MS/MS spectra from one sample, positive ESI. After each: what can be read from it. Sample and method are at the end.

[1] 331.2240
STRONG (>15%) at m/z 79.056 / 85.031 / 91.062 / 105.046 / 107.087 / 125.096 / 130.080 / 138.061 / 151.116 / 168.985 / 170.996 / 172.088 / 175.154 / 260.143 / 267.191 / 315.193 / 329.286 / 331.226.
Ion formula probably C21H31O3+. This scan alone may not settle the call. Some main peaks are unassigned, so the spectrum may be mixed. RT = 3.9 min

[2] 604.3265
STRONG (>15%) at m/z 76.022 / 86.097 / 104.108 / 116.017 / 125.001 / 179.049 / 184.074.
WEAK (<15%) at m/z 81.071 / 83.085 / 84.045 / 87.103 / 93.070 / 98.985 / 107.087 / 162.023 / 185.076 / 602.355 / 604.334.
Ion formula probably C27H52NNaO10P+. This ion alone may not settle the call. RT = 2.9 min.
Fragment ions: 81.071 C6H9+; 83.085 C6H11+; 84.045 C4H6NO+; 86.097 C5H12N+; 93.070 C7H9+; 104.108 C5H14NO+; 107.087 C8H11+

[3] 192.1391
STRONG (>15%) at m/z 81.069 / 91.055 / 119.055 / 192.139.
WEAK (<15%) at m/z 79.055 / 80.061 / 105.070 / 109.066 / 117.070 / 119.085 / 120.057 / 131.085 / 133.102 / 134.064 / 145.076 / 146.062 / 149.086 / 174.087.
Composition C12H18NO+; not identified further. Likely class: Benzene and substituted derivatives. RT = 2.9 min.
Fragment ions: 79.055 C6H7+; 81.069 C6H9+; 91.055 C7H7+; 105.070 C8H9+ (loss of C4H9NO); 109.066 C7H9O+ (loss of C5H9N); 117.070 C9H9+ (loss of C3H9NO); 119.085 C9H11+ (loss of C3H7NO); 131.085 C10H11+ (loss of C2H7NO); 133.102 C10H13+ (loss of C2H5NO); 192.139 C12H18NO+ precursor

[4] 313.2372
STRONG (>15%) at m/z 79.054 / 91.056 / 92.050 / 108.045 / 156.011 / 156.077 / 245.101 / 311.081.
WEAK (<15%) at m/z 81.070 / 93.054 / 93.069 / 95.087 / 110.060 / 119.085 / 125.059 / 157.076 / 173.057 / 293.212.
Likely formula C18H32O4 ([M+H]+, ion C18H33O4+). Some main peaks are unassigned, so the spectrum may be mixed. RT = 3.0 min

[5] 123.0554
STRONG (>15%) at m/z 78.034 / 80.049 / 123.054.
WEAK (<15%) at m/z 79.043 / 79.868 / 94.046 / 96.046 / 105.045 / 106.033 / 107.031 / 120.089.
[M+H]+ of C6H6N2O, probably Nicotinamide, NC(=O)c1cccnc1. Likely class: Pyridines and derivatives. RT = 2.9 min.
Fragment ions: 78.034 C5H4N+ (loss of CH3NO); 80.049 C5H6N+ (loss of HNCO); 105.045 C6H5N2+ (loss of H2O); 123.054 C6H7N2O+ precursor
Chance of each structure for C6H6N2O [M+H]+: Nicotinamide, NC(=O)c1cccnc1: 0.89; other: 0.11

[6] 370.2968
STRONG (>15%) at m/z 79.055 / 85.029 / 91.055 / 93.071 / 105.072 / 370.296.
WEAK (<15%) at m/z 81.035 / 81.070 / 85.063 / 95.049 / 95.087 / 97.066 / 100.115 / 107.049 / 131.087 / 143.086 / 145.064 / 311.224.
Ion formula probably C21H40NO4+. RT = 3.1 min.
Fragment ions: 79.055 C6H7+; 81.035 C5H5O+; 81.070 C6H9+; 85.029 C4H5O2+; 85.063 C5H9O+; 91.055 C7H7+; 93.071 C7H9+; 95.049 C6H7O+; 95.087 C7H11+; 97.066 C6H9O+; 107.049 C7H7O+; 131.087 C10H11+; 143.086 C11H11+; 145.064 C10H9O+; 311.224 C18H31O4+ (loss of C3H9N); 370.296 C21H40NO4+ precursor

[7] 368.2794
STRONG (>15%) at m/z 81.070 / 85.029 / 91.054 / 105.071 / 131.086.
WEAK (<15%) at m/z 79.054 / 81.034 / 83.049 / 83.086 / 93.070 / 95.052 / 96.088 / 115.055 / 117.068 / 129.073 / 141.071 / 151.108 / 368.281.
Ion formula probably C21H38NO4+. RT = 2.9 min.
Fragment ions: 79.054 C6H7+; 81.034 C5H5O+; 81.070 C6H9+; 83.049 C5H7O+; 83.086 C6H11+; 85.029 C4H5O2+; 91.054 C7H7+; 93.070 C7H9+; 105.071 C8H9+; 115.055 C9H7+; 131.086 C10H11+; 141.071 C11H9+; 368.281 C21H38NO4+ precursor

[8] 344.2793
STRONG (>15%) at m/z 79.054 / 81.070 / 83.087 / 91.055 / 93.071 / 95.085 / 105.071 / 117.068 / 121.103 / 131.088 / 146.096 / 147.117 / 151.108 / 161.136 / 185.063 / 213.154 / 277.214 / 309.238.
Ion formula probably C19H38NO4+. RT = 3.6 min.
Fragment ions: 79.054 C6H7+; 81.070 C6H9+; 91.055 C7H7+; 93.071 C7H9+; 95.085 C7H11+; 105.071 C8H9+; 121.103 C9H13+; 146.096 C10H12N+; 147.117 C11H15+; 277.214 C18H29O2+ (loss of CH9NO2)

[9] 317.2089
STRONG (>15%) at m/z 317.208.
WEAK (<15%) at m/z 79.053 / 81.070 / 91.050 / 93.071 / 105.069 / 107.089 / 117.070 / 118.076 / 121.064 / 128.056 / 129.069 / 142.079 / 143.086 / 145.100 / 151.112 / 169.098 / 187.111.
By mass alone: 117.070 C9H9+, 93.071 C7H9+. RT = 3.6 min

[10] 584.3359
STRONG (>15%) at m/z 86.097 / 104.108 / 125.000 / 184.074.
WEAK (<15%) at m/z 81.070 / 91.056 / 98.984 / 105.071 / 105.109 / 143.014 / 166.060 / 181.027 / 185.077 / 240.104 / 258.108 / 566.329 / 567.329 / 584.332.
Tentatively the lipid LPC 22:6;O (C30H50NO8P, [M+H]+). RT = 3.1 min.
Fragment ions: 86.097 C5H12N+; 98.984 H4O4P+; 104.108 C5H14NO+; 125.000 C2H6O4P+; 566.329 C30H49NO7P+ (loss of H2O); 584.332 C30H51NO8P+ precursor

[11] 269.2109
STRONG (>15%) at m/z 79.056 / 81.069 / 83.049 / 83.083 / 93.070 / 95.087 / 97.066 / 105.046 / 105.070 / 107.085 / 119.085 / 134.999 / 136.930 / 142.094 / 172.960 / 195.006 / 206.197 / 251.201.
Mass differences fit H2O to 251.201. RT = 3.5 min

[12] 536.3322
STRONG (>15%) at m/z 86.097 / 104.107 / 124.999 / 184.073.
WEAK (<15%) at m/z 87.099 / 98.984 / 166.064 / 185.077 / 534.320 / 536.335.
Likely formula C26H50NO8P ([M+H]+, ion C26H51NO8P+). Likely class: Glycerophospholipids. RT = 3.1 min.
Fragment ions: 86.097 C5H12N+; 98.984 H4O4P+; 104.107 C5H14NO+; 124.999 C2H6O4P+; 184.073 C5H15NO4P+; 536.335 C26H51NO8P+ precursor

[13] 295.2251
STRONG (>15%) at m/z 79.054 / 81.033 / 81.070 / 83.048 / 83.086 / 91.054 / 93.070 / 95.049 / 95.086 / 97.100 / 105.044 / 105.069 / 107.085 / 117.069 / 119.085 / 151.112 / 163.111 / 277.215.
Composition C18H31O3+; not identified further. This scan alone may not settle the call. RT = 3.2 min.
Fragment ions: 79.054 C6H7+; 81.033 C5H5O+; 81.070 C6H9+; 83.048 C5H7O+; 83.086 C6H11+; 91.054 C7H7+; 93.070 C7H9+; 95.049 C6H7O+; 95.086 C7H11+; 97.100 C7H13+; 105.069 C8H9+; 107.085 C8H11+; 117.069 C9H9+; 119.085 C9H11+; 151.112 C10H15O+; 163.111 C11H15O+; 277.215 C18H29O2+ (loss of H2O)

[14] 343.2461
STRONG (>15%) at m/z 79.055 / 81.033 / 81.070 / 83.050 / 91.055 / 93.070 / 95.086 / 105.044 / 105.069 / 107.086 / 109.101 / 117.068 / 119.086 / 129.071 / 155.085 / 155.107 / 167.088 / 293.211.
Likely formula C19H34O5 ([M+H]+, ion C19H35O5+). RT = 3.2 min.
Fragment ions: 79.055 C6H7+; 81.033 C5H5O+; 81.070 C6H9+; 83.050 C5H7O+; 91.055 C7H7+; 93.070 C7H9+; 95.086 C7H11+; 105.069 C8H9+; 107.086 C8H11+; 109.101 C8H13+; 119.086 C9H11+; 129.071 C10H9+; 155.085 C12H11+; 155.107 C9H15O2+; 293.211 C18H29O3+ (loss of CH6O2)

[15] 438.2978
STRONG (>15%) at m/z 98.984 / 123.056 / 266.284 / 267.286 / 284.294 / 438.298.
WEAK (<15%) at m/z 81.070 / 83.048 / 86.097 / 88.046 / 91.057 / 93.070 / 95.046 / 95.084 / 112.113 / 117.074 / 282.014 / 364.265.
Tentatively the lipid LPE O-16:1 (C21H44NO6P, [M+H]+). RT = 3.5 min.
Fragment ions: 81.070 C6H9+; 83.048 C5H7O+; 86.097 C5H12N+; 93.070 C7H9+; 95.084 C7H11+; 98.984 H4O4P+; 112.113 C7H14N+; 266.284 C18H36N+; 284.294 C18H38NO+; 364.265 C18H39NO4P+ (loss of C3H6O2); 438.298 C21H45NO6P+ precursor

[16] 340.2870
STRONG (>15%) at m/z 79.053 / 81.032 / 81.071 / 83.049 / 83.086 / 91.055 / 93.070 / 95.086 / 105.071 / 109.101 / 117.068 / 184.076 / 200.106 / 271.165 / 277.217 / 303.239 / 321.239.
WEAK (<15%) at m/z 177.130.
Ion formula probably C20H38NO3+. This scan alone may not settle the call. RT = 3.6 min.
Fragment ions: 79.053 C6H7+; 81.071 C6H9+; 83.049 C5H7O+; 83.086 C6H11+; 91.055 C7H7+; 93.070 C7H9+; 95.086 C7H11+; 105.071 C8H9+; 109.101 C8H13+; 277.217 C18H29O2+ (loss of C2H9NO)

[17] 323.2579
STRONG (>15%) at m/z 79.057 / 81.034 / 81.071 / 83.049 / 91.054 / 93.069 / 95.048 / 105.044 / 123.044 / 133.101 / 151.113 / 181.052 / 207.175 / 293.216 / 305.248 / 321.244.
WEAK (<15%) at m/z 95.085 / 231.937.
Likely formula C20H34O3 ([M+H]+, ion C20H35O3+). RT = 3.8 min.
Fragment ions: 81.034 C5H5O+; 81.071 C6H9+; 83.049 C5H7O+; 91.054 C7H7+; 93.069 C7H9+; 95.048 C6H7O+; 95.085 C7H11+; 123.044 C7H7O2+; 133.101 C10H13+; 151.113 C10H15O+; 207.175 C14H23O+; 305.248 C20H33O2+ (loss of H2O)

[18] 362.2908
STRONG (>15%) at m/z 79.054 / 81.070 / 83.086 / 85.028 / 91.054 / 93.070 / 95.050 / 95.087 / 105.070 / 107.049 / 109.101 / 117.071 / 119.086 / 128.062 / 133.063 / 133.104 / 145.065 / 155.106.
Probably FA 18:1;O3 methyl ester, C19H36O5, as [M+NH4]+. RT = 3.1 min.
Fragment ions: 79.054 C6H7+; 81.070 C6H9+; 83.086 C6H11+; 85.028 C4H5O2+; 91.054 C7H7+; 93.070 C7H9+; 95.050 C6H7O+; 95.087 C7H11+; 105.070 C8H9+; 107.049 C7H7O+; 109.101 C8H13+; 117.071 C9H9+; 119.086 C9H11+; 133.063 C9H9O+; 145.065 C10H9O+; 155.106 C9H15O2+

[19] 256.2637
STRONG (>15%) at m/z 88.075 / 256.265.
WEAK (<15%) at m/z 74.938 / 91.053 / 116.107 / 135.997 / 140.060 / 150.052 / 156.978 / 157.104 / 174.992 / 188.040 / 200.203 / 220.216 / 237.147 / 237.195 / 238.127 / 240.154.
Composition C16H34NO+; not identified further. This scan alone may not settle the call. RT = 3.9 min

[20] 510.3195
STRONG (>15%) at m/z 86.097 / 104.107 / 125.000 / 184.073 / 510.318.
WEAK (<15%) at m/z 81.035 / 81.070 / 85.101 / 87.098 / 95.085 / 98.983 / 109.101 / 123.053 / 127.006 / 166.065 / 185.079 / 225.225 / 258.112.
Tentatively the lipid LPC 16:1;O (C24H48NO8P, [M+H]+). RT = 3.1 min.
Fragment ions: 81.035 C5H5O+; 86.097 C5H12N+; 98.983 H4O4P+; 104.107 C5H14NO+; 125.000 C2H6O4P+; 166.065 C12H8N+; 184.073 C5H15NO4P+; 510.318 C24H49NO8P+ precursor

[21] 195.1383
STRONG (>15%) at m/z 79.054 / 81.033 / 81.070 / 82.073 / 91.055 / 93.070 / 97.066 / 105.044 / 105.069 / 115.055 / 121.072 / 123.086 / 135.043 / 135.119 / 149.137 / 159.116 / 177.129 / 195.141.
Formula candidates: C12H19O2+ 0.77. If C12H19O2+: assigned ions: 177.129 C12H17O+, 159.116 C12H15+, 115.055 C9H7+, 105.069 C8H9+, 97.066 C6H9O+, 93.070 C7H9+, 91.055 C7H7+, 81.070 C6H9+, 81.033 C5H5O+, 79.054 C6H7+. Mass differences fit 2 H2O to 159.116. RT = 3.3 min

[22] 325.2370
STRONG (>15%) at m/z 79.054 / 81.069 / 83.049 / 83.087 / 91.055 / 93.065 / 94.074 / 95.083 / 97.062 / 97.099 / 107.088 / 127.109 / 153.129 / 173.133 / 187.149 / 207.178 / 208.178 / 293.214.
Ion formula probably C19H33O4+. Some main peaks are unassigned, so the spectrum may be mixed. RT = 3.8 min

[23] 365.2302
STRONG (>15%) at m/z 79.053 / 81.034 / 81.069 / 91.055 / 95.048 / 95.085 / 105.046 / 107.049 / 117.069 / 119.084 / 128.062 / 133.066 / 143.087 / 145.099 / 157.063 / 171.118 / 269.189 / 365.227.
Likely formula C19H34O5 ([M+Na]+, ion C19H34NaO5+). This ion alone may not settle the call. RT = 3.2 min.
Fragment ions: 81.034 C5H5O+; 91.055 C7H7+; 95.085 C7H11+; 107.049 C7H7O+; 133.066 C9H9O+; 143.087 C11H11+; 171.118 C13H15+; 365.227 C19H34NaO5+ precursor

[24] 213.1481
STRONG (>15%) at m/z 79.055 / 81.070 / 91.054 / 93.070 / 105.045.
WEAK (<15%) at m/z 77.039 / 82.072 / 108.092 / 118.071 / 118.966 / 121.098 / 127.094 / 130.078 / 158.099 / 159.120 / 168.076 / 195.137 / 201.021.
Ion formula probably C12H21O3+. RT = 3.3 min.
Fragment ions: 77.039 C6H5+; 79.055 C6H7+; 81.070 C6H9+; 91.054 C7H7+; 93.070 C7H9+; 195.137 C12H19O2+ (loss of H2O)

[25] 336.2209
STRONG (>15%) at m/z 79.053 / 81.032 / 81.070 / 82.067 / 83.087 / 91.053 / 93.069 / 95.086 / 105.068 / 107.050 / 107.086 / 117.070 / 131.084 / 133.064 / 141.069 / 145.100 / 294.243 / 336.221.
Formula candidates: C16H34NO4S+ 0.27; C19H31ClN3+ 0.09. By mass alone: 117.070 C9H9+, 95.086 C7H11+, 83.087 C6H11+, 82.067 C5H8N+. RT = 3.2 min

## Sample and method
Organism: Mus musculus
Instrument: maXis
Preparation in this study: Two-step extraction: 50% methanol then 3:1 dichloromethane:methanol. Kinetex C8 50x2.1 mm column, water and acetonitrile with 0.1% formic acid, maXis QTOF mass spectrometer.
Material: heart tissue
Health: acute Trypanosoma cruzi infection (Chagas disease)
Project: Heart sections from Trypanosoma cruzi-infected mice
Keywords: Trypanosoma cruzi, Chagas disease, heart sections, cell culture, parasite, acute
